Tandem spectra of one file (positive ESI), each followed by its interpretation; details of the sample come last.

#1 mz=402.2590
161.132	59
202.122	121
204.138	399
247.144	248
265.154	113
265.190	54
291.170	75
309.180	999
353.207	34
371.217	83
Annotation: Best ion formula, uncertain: C19H36N3O6+. A better scan would help confirm this. (p = 0.77). Retention 178 s.
Annotated peaks: 161.132: C12H17+ | 202.122: C13H16NO+ | 204.138: C13H18NO+ | 265.190: C15H25N2O2+ | 291.170: C16H23N2O3+ | 309.180: C16H25N2O4+ | 371.217: C18H31N2O6+

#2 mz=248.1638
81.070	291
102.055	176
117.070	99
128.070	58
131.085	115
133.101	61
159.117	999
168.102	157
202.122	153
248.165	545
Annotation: Ion C15H22NO2+, likely [M+H]+ of C15H21NO2; structure open. (p = 0.72). Retention 185 s.
Annotated peaks: 81.070: C6H9+ | 102.055: C4H8NO2+ | 117.070: C9H9+ | 128.070: C6H10NO2+ | 131.085: C10H11+ | 133.101: C10H13+ | 159.117: C12H15+ | 168.102: C9H14NO2+ | 202.122: C13H16NO+ | 248.165: precursor

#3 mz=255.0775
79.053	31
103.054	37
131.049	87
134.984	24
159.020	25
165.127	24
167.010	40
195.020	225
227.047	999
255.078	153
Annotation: Best ion formula, uncertain: C14H16KO2+. This ion alone may not settle the call. (p = 0.55). Retention 190 s.
Annotated peaks: 131.049: C9H7O+ | 195.020: C11H8KO+ | 227.047: C12H12KO2+ | 255.078: precursor

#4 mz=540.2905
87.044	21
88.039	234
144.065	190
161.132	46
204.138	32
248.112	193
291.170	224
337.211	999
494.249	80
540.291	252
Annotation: Formula candidates: C26H42N3O9+ (score 0.31, explains 100%). Neutral losses: C8H13NO5 to 337.211. Small ions: 144.065 C6H10NO3+, 88.039 C3H6NO2+. Retention 191 s.

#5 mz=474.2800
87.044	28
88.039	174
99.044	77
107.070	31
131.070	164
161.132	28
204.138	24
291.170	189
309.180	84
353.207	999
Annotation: Best ion formula, uncertain: C22H40N3O8+. This ion alone may not settle the call. (p = 0.52). Retention 199 s.
Annotated peaks: 88.039: C3H6NO2+ | 99.044: C5H7O2+ | 131.070: C6H11O3+ | 309.180: C16H25N2O4+ | 353.207: C18H29N2O5+

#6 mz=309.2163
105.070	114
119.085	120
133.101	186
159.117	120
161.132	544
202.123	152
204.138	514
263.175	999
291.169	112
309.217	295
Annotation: Best ion formula, uncertain: C17H29N2O3+. (p = 0.65). Retention 201 s.
Annotated peaks: 105.070: C8H9+ | 119.085: C9H11+ | 133.101: C10H13+ | 159.117: C12H15+ | 161.132: C12H17+ | 204.138: C13H18NO+ | 263.175: C15H23N2O2+ | 309.217: precursor

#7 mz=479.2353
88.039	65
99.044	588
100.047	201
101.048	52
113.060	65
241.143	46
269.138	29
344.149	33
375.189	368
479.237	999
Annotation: Small ions: 113.060 C6H9O2+, 99.044 C5H7O2+, 88.039 C3H6NO2+. Retention 201 s.

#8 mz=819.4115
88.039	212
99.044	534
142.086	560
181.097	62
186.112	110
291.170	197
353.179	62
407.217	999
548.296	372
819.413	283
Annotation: Small ions: 142.086 C7H12NO2+, 99.044 C5H7O2+, 88.039 C3H6NO2+. Retention 202 s.

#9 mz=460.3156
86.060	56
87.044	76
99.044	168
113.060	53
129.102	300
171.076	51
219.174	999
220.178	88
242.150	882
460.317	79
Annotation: Best ion formula, uncertain: C26H42N3O4+. (p = 0.64). Retention 205 s.
Annotated peaks: 86.060: C4H8NO+ | 87.044: C4H7O2+ | 99.044: C5H7O2+ | 113.060: C6H9O2+ | 129.102: C6H13N2O+ | 171.076: C7H11N2O3+ | 219.174: C15H23O+ | 242.150: C11H20N3O3+ | 460.317: precursor

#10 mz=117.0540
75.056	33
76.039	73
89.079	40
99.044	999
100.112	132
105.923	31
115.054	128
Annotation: Best ion formula, uncertain: C5H9O3+. May be an in-source fragment. (p = 0.84). Retention 210 s.
Annotated peaks: 99.044: C5H7O2+

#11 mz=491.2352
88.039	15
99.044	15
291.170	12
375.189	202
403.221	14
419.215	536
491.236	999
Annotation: Best ion formula, uncertain: C23H36N2NaO8+. (p = 0.81). Retention 213 s.
Annotated peaks: 375.189: C18H28N2NaO5+ | 491.236: precursor

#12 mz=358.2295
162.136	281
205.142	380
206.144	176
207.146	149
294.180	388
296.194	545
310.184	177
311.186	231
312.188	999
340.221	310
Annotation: Neutral losses: C2H6O to 312.188. Retention 214 s.

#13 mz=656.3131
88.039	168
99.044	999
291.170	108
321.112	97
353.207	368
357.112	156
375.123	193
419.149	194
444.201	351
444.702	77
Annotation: Small ions: 99.044 C5H7O2+, 88.039 C3H6NO2+. Retention 222 s.

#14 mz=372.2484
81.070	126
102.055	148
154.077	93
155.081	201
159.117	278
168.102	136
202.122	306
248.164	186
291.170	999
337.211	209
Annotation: Best ion formula, uncertain: C18H34N3O5+. This ion alone may not settle the call. (p = 0.58). Retention 227 s.
Annotated peaks: 81.070: C6H9+ | 102.055: C4H8NO2+ | 155.081: C7H11N2O2+ | 159.117: C12H15+ | 168.102: C9H14NO2+ | 202.122: C13H16NO+ | 248.164: C15H22NO2+ | 291.170: C16H23N2O3+ | 337.211: C18H29N2O4+

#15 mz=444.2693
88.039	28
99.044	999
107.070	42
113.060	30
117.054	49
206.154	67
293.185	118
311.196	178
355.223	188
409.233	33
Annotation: Best ion formula, uncertain: C21H38N3O7+. (p = 0.76). Retention 229 s.
Annotated peaks: 99.044: C5H7O2+ | 107.070: C4H11O3+ | 117.054: C5H9O3+ | 206.154: C13H20NO+ | 293.185: C16H25N2O3+ | 311.196: C16H27N2O4+ | 355.223: C18H31N2O5+

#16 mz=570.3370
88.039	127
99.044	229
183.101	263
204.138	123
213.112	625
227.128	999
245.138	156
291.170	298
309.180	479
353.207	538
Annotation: Formula candidates: C28H48N3O9+ (score 0.14, explains 100%). Small ions: 99.044 C5H7O2+, 88.039 C3H6NO2+. Retention 235 s.

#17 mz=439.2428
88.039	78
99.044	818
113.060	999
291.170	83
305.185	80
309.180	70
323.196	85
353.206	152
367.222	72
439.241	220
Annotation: Best ion formula, uncertain: C20H36N2NaO7+. This ion alone may not settle the call. (p = 0.54). Retention 236 s.
Annotated peaks: 88.039: C3H6NO2+ | 99.044: C5H7O2+ | 113.060: C6H9O2+ | 305.185: C17H25N2O3+ | 309.180: C16H25N2O4+ | 323.196: C17H27N2O4+ | 367.222: C19H31N2O5+ | 439.241: precursor

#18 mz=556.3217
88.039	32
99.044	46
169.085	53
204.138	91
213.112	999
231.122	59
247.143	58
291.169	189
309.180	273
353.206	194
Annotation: Formula candidates: C27H46N3O9+ (score 0.11, explains 100%). Retention 240 s.

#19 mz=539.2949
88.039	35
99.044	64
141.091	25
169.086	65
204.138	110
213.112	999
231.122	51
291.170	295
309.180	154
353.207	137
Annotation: Formula candidates: C27H43N2O9+ (score 0.68, explains 100%). If right, neutral C27H42N2O9, [M+H]+. If C27H43N2O9+: assigned ions: 353.207 C18H29N2O5+, 309.180 C16H25N2O4+, 291.170 C16H23N2O3+, 231.122 C11H19O5+, 213.112 C11H17O4+, 204.138 C13H18NO+, 169.086 C9H13O3+, 99.044 C5H7O2+. Retention 244 s.

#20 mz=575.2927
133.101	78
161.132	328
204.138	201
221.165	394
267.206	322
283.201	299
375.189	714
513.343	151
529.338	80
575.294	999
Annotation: Small ions: 161.132 C12H17+, 133.101 C10H13+. Retention 248 s.

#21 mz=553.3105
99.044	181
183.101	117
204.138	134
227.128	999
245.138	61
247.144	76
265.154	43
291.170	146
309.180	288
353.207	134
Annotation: Formula candidates: C28H45N2O9+ (score 0.67, explains 100%). If right, neutral C28H44N2O9, [M+H]+. If C28H45N2O9+: fragment formulas: 353.207 C18H29N2O5+, 309.180 C16H25N2O4+, 291.170 C16H23N2O3+, 265.154 C14H21N2O3+, 247.144 C14H19N2O2+, 245.138 C12H21O5+, 227.128 C12H19O4+, 204.138 C13H18NO+, 183.101 C10H15O3+, 99.044 C5H7O2+. Retention 248 s.

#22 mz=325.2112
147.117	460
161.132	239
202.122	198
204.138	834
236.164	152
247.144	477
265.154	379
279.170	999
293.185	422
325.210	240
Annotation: Best ion formula, uncertain: C17H29N2O4+. (p = 0.82). Retention 249 s.
Annotated peaks: 147.117: C11H15+ | 161.132: C12H17+ | 204.138: C13H18NO+ | 236.164: C14H22NO2+ | 247.144: C14H19N2O2+ | 265.154: C14H21N2O3+ | 279.170: C15H23N2O3+ | 293.185: C16H25N2O3+ | 325.210: precursor

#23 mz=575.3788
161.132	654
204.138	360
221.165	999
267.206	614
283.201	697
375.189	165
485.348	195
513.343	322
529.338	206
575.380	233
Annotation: Best ion formula, uncertain: C31H51N4O6+. (p = 0.63). Retention 249 s.
Annotated peaks: 161.132: C12H17+ | 204.138: C13H18NO+ | 221.165: C13H21N2O+ | 267.206: C15H27N2O2+ | 283.201: C15H27N2O3+ | 485.348: C28H45N4O3+ | 513.343: C29H45N4O4+ | 529.338: C29H45N4O5+ | 575.380: precursor

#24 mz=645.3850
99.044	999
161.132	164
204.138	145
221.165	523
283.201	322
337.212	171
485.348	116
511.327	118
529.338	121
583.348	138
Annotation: Best ion formula, uncertain: C34H53N4O8+. (p = 0.69). Retention 253 s.
Annotated peaks: 99.044: C5H7O2+ | 161.132: C12H17+ | 204.138: C13H18NO+ | 221.165: C13H21N2O+ | 283.201: C15H27N2O3+ | 337.212: C18H29N2O4+ | 529.338: C29H45N4O5+ | 583.348: C32H47N4O6+

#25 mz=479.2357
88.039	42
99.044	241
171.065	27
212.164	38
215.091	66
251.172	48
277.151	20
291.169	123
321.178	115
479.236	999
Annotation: Formula candidates: C24H35N2O8+ (score 0.17, explains 95%). Small ions: 99.044 C5H7O2+, 88.039 C3H6NO2+. Retention 254 s.

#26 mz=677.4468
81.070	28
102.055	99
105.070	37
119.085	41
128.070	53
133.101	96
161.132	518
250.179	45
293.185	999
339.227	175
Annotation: Formula candidates: C36H61N4O8+ (score 0.11, explains 100%). Small ions: 161.132 C12H17+, 133.101 C10H13+, 102.055 C4H8NO2+. Retention 255 s.

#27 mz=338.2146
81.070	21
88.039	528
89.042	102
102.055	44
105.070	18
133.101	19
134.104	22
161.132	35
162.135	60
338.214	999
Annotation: Composition C18H29N2O4+; not identified further. The selected precursor is its M+1 isotope peak. (p = 0.95). Retention 257 s.

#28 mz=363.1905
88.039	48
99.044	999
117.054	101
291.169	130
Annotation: Ion C19H27N2O5+, likely [M+H]+ of C19H26N2O5; structure open. (p = 0.85). Retention 258 s.
Annotated peaks: 88.039: C3H6NO2+ | 99.044: C5H7O2+ | 117.054: C5H9O3+ | 291.169: C16H23N2O3+

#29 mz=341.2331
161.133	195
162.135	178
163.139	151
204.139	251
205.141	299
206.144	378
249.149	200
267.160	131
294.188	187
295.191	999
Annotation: Neutral losses: C2H6O to 295.191. Small ions: 161.133 C12H17+. Retention 263 s.

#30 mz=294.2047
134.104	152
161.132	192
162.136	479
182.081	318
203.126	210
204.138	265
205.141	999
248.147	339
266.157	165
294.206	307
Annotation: Small ions: 161.132 C12H17+. Retention 267 s.

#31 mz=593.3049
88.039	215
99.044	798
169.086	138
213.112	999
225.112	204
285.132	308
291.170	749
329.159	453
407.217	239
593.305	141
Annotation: Best ion formula, uncertain: C30H45N2O10+. (p = 0.58). Retention 272 s.
Annotated peaks: 88.039: C3H6NO2+ | 99.044: C5H7O2+ | 169.086: C9H13O3+ | 213.112: C11H17O4+ | 225.112: C12H17O4+ | 285.132: C14H21O6+ | 291.170: C16H23N2O3+ | 329.159: C16H25O7+ | 407.217: C21H31N2O6+ | 593.305: precursor

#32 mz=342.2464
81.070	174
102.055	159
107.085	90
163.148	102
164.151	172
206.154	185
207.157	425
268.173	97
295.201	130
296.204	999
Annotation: Neutral losses: C2H6O to 296.204. Small ions: 163.148 C12H19+, 107.085 C8H11+, 102.055 C4H8NO2+, 81.070 C6H9+. Retention 275 s.

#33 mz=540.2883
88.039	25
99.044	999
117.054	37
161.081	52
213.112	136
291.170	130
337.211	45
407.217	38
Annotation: Best ion formula, uncertain: C24H43N3NaO9+. This ion alone may not settle the call. (p = 0.50). Retention 276 s.
Annotated peaks: 99.044: C5H7O2+ | 161.081: C7H13O4+ | 213.112: C11H17O4+ | 291.170: C16H23N2O3+ | 337.211: C18H29N2O4+

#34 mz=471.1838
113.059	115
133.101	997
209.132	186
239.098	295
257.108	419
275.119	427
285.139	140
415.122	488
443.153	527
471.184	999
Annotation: Neutral losses: C2H4 to 443.153, C4H8 to 415.122. Small ions: 133.101 C10H13+, 113.059 C6H9O2+. Retention 278 s.

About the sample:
Organism: Homo sapiens
MS platform: Q Exactive
Run details: material: tooth powder; method: C18 reverse phase, ESI positive, Q Exactive; clinical group: no disease reported; extract: methanol-water (1:1)
Data set: phase2 1000 teeth
